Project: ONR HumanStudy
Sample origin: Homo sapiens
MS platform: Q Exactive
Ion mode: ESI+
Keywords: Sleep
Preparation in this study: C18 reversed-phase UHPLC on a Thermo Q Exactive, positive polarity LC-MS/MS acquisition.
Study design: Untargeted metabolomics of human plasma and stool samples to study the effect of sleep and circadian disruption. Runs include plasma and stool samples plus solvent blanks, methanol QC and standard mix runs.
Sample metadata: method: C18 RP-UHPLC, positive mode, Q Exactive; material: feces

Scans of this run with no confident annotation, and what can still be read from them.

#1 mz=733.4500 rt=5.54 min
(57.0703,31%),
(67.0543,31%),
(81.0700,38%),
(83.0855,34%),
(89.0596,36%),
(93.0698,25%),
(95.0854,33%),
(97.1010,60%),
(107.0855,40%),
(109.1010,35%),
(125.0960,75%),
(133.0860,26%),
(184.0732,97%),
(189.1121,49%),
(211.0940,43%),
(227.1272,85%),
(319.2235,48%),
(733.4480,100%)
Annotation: By mass alone: 109.1010 C8H13+, 107.0855 C8H11+, 97.1010 C7H13+, 95.0854 C7H11+, 93.0698 C7H9+, 89.0596 C4H9O2+, 83.0855 C6H11+, 81.0700 C6H9+, 67.0543 C5H7+, 57.0703 C4H9+. Commonly read as 89.0596 (polyethylene glycol unit), though other structures fit. No formula scored well. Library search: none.

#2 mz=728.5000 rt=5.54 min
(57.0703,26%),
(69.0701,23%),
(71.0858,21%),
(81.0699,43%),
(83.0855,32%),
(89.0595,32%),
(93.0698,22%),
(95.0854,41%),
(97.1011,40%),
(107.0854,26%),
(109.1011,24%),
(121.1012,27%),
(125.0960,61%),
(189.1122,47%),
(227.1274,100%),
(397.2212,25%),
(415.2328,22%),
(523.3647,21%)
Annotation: Tentative composition C39H70NO11+.
Peaks: 57.0703 C4H9+; 69.0701 C5H9+; 71.0858 C5H11+; 81.0699 C6H9+; 83.0855 C6H11+; 93.0698 C7H9+; 95.0854 C7H11+; 97.1011 C7H13+; 107.0854 C8H11+; 109.1011 C8H13+; 189.1122 C9H17O4+; 227.1274 C12H19O4+; 397.2212 C21H33O7+; 415.2328 C21H35O8+; 523.3647 C30H51O7+

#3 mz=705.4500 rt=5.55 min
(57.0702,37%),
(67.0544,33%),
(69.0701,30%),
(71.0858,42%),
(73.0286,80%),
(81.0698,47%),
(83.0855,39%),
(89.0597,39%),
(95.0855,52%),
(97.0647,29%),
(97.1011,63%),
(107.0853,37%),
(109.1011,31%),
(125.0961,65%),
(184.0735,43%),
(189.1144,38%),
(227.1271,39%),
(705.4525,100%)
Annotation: By mass alone: 109.1011 C8H13+, 107.0853 C8H11+, 97.1011 C7H13+, 95.0855 C7H11+, 89.0597 C4H9O2+, 83.0855 C6H11+, 81.0698 C6H9+, 73.0286 C3H5O2+, 71.0858 C5H11+, 69.0701 C5H9+, 67.0544 C5H7+, 57.0702 C4H9+. Commonly read as 89.0597 (polyethylene glycol unit), though other structures fit. No formula scored well. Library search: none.

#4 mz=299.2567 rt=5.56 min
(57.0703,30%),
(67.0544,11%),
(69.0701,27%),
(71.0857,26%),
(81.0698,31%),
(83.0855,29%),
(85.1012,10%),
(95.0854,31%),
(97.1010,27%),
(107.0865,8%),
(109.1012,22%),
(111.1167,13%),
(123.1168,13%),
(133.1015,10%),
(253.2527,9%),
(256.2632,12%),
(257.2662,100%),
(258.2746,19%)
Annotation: Ion formula C18H35O3+; adduct and structure open. Confidence 1.00.
Ranked candidates: FA 18:1+1O, CCCCCCCCC1OC1CCCCCCCC(=O)O as [M+H]+ 0.11; 6,7-dihydroxyoctadecanoic acid, CCCCCCCCCCCC(O)C(O)CCCCC(=O)O as [M+H-H2O]+ 0.04; 2,12-dihydroxyoctadecanoic acid, CCCCCCC(O)CCCCCCCCCC(O)C(=O)O as [M+H-H2O]+ 0.04; none of these 0.81
Peaks: 57.0703 C4H9+; 67.0544 C5H7+; 69.0701 C5H9+; 71.0857 C5H11+; 81.0698 C6H9+; 83.0855 C6H11+; 85.1012 C6H13+; 95.0854 C7H11+; 97.1010 C7H13+; 107.0865 C8H11+; 109.1012 C8H13+; 111.1167 C8H15+; 123.1168 C9H15+; 133.1015 C10H13+; 253.2527 C17H33O+ loss of CH2O2

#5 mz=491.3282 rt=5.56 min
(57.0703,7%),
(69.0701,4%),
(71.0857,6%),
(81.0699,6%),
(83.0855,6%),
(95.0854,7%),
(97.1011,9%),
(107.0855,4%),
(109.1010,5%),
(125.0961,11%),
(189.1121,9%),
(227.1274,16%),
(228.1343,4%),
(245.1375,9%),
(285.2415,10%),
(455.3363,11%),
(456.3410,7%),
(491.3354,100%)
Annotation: By mass alone: 109.1010 C8H13+, 107.0855 C8H11+, 97.1011 C7H13+, 95.0854 C7H11+, 83.0855 C6H11+, 81.0699 C6H9+, 71.0857 C5H11+, 69.0701 C5H9+, 57.0703 C4H9+. No formula scored well. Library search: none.

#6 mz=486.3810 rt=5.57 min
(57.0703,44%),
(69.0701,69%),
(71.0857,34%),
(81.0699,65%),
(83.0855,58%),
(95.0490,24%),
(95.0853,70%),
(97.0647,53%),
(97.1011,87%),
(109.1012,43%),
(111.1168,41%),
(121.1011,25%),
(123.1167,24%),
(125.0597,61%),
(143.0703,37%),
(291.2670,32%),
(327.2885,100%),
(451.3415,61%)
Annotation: Tentative composition C27H52NO6+. Confidence 0.59.
Peaks: 57.0703 C4H9+; 69.0701 C5H9+; 71.0857 C5H11+; 81.0699 C6H9+; 83.0855 C6H11+; 95.0490 C6H7O+; 95.0853 C7H11+; 97.0647 C6H9O+; 97.1011 C7H13+; 109.1012 C8H13+; 111.1168 C8H15+; 123.1167 C9H15+; 125.0597 C7H9O2+; 143.0703 C7H11O3+; 291.2670 C20H35O+; 327.2885 C20H39O3+; 451.3415 C27H47O5+ loss of H2O + NH3

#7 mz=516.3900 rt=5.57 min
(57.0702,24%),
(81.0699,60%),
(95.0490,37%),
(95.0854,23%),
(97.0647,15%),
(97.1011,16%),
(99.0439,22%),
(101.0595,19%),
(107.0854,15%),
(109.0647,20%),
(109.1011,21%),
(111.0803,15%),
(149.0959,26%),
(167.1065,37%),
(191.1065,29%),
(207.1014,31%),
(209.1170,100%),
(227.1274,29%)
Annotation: Ion C28H54NO7+, likely [M+NH4]+ of C28H50O7; structure open. This scan alone may not settle the call. Confidence 0.75.
Peaks: 57.0702 C4H9+; 81.0699 C6H9+; 95.0490 C6H7O+; 95.0854 C7H11+; 97.0647 C6H9O+; 97.1011 C7H13+; 99.0439 C5H7O2+; 101.0595 C5H9O2+; 107.0854 C8H11+; 109.0647 C7H9O+; 109.1011 C8H13+; 111.0803 C7H11O+; 149.0959 C10H13O+; 167.1065 C10H15O2+; 191.1065 C12H15O2+; 207.1014 C12H15O3+; 209.1170 C12H17O3+; 227.1274 C12H19O4+

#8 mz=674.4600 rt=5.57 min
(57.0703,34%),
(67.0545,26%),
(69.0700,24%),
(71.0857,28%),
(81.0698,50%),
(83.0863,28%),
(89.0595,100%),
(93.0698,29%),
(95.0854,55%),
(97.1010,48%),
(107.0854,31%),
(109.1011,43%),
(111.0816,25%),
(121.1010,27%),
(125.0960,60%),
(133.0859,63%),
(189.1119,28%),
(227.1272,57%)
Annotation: Tentative composition C39H64NO8+. This spectrum alone may not be enough to confirm it. Confidence 0.59.
Peaks: 57.0703 C4H9+; 67.0545 C5H7+; 69.0700 C5H9+; 71.0857 C5H11+; 81.0698 C6H9+; 83.0863 C6H11+; 93.0698 C7H9+; 95.0854 C7H11+; 97.1010 C7H13+; 107.0854 C8H11+; 109.1011 C8H13+; 111.0816 C7H11O+; 189.1119 C9H17O4+; 227.1272 C12H19O4+

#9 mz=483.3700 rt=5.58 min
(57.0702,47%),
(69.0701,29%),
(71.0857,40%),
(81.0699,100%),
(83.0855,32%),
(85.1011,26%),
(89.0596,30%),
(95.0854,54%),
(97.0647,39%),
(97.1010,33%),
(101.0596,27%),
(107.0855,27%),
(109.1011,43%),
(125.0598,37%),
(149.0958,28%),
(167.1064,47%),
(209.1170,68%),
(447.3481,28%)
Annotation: Tentative composition C28H51O6+. Another ion of the same compound would help confirm this. Confidence 0.85.
Peaks: 57.0702 C4H9+; 69.0701 C5H9+; 71.0857 C5H11+; 81.0699 C6H9+; 83.0855 C6H11+; 85.1011 C6H13+; 95.0854 C7H11+; 97.0647 C6H9O+; 97.1010 C7H13+; 101.0596 C5H9O2+; 107.0855 C8H11+; 109.1011 C8H13+; 125.0598 C7H9O2+; 149.0958 C10H13O+; 167.1064 C10H15O2+; 209.1170 C12H17O3+; 447.3481 C28H47O4+ loss of 2 H2O

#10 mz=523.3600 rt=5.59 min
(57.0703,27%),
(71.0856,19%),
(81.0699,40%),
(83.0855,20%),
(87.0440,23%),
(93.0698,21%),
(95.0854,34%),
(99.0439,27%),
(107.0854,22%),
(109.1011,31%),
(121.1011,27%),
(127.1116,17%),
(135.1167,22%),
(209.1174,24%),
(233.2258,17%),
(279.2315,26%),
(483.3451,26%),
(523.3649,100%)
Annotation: By mass alone: 135.1167 C10H15+, 109.1011 C8H13+, 107.0854 C8H11+, 95.0854 C7H11+, 93.0698 C7H9+, 87.0440 C4H7O2+, 83.0855 C6H11+, 81.0699 C6H9+, 71.0856 C5H11+, 57.0703 C4H9+. Ranked ion formulas (unconfirmed): C30H51O7+, score 0.24; C28H52NaO7+, score 0.08. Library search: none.

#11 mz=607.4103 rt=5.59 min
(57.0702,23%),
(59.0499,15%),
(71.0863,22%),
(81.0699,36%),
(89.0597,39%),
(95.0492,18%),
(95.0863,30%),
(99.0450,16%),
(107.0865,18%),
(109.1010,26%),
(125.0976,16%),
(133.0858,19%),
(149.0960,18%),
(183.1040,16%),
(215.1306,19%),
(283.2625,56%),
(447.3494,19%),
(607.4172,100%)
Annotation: By mass alone: 109.1010 C8H13+, 107.0865 C8H11+, 99.0450 C5H7O2+, 95.0863 C7H11+, 89.0597 C4H9O2+, 81.0699 C6H9+, 71.0863 C5H11+, 59.0499 C3H7O+, 57.0702 C4H9+. Commonly read as 89.0597 (polyethylene glycol unit), though other structures fit. No formula scored well. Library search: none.

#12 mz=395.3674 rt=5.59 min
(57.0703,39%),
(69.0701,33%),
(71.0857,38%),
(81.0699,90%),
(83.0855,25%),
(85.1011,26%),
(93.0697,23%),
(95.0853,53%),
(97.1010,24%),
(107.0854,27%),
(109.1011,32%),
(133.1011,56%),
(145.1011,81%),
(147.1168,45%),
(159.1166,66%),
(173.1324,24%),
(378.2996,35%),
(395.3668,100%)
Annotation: Ion C29H47+, likely [M+H-2H2O]+ of C29H50O2; structure open. Likely class: Steroids and steroid derivatives. Confidence 0.86.
Peaks: 57.0703 C4H9+; 69.0701 C5H9+; 71.0857 C5H11+; 81.0699 C6H9+; 83.0855 C6H11+; 85.1011 C6H13+; 93.0697 C7H9+; 95.0853 C7H11+; 97.1010 C7H13+; 107.0854 C8H11+; 109.1011 C8H13+; 133.1011 C10H13+; 145.1011 C11H13+; 147.1168 C11H15+; 159.1166 C12H15+; 173.1324 C13H17+; 395.3668 C29H47+ precursor

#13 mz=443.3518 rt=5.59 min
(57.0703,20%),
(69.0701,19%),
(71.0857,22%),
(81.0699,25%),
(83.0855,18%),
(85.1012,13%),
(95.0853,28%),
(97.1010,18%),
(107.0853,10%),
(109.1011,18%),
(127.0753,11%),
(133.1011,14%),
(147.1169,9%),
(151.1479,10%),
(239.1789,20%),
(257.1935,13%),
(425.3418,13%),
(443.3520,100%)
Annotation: Ion formula C29H47O3+; adduct and structure open. This scan alone may not settle the call. Confidence 0.96.
Peaks: 57.0703 C4H9+; 69.0701 C5H9+; 71.0857 C5H11+; 81.0699 C6H9+; 83.0855 C6H11+; 85.1012 C6H13+; 95.0853 C7H11+; 97.1010 C7H13+; 107.0853 C8H11+; 109.1011 C8H13+; 127.0753 C7H11O2+; 133.1011 C10H13+; 147.1169 C11H15+; 151.1479 C11H19+; 239.1789 C18H23+; 425.3418 C29H45O2+ loss of H2O; 443.3520 C29H47O3+ precursor

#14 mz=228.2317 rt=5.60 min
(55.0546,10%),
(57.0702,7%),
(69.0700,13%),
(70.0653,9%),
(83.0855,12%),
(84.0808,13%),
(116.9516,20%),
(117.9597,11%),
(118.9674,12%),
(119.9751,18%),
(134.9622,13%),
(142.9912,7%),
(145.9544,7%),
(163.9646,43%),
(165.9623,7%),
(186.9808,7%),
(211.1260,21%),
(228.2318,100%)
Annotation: Ion C14H30NO+, likely [M+H]+ of C14H29NO; structure open. Some main peaks are unassigned, so the spectrum may be mixed.

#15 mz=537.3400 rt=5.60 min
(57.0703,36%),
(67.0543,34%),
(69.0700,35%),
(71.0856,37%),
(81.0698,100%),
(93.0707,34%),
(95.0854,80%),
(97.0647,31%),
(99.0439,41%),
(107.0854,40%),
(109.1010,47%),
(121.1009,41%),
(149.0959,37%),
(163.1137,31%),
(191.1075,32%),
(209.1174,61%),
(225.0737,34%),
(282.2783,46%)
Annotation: Tentative composition C28H50NaO8+.
Peaks: 57.0703 C4H9+; 67.0543 C5H7+; 69.0700 C5H9+; 71.0856 C5H11+; 81.0698 C6H9+; 93.0707 C7H9+; 95.0854 C7H11+; 97.0647 C6H9O+; 99.0439 C5H7O2+; 107.0854 C8H11+; 109.1010 C8H13+; 149.0959 C10H13O+; 191.1075 C12H15O2+; 209.1174 C12H17O3+
